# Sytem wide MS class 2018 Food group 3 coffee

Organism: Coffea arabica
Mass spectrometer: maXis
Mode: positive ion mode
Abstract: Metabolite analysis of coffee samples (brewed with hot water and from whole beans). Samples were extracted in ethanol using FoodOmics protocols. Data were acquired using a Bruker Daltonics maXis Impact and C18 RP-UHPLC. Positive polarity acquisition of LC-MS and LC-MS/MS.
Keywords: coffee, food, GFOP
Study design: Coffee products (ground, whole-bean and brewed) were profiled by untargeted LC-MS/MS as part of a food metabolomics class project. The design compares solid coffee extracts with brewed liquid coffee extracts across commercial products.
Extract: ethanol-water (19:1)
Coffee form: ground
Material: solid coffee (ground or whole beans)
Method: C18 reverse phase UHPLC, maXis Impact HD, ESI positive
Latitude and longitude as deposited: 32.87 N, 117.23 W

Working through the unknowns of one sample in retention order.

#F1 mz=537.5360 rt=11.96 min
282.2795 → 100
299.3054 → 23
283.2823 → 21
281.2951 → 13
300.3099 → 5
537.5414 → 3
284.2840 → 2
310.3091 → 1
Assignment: Tentative composition C34H69N2O2+. This scan alone may not settle the call.

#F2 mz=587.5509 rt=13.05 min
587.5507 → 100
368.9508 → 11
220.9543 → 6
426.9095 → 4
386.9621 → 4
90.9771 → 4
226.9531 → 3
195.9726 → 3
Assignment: Reads as inorganic or metal-containing ion. This scan alone may not settle the call.

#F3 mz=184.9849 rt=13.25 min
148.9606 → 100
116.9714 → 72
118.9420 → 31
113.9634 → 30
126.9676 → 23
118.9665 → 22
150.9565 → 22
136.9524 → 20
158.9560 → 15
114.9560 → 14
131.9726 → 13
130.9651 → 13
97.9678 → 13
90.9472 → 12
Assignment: Reads as inorganic or metal-containing ion.

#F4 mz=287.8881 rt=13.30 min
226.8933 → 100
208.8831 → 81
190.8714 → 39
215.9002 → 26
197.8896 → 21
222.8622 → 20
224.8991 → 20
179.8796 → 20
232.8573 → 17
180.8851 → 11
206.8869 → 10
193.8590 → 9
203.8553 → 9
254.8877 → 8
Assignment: Reads as inorganic or metal-containing ion.

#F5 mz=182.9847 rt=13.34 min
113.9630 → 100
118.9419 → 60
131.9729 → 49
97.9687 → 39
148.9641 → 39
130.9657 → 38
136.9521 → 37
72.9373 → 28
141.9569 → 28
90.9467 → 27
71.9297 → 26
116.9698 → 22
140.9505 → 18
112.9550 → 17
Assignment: Reads as inorganic or metal-containing ion.
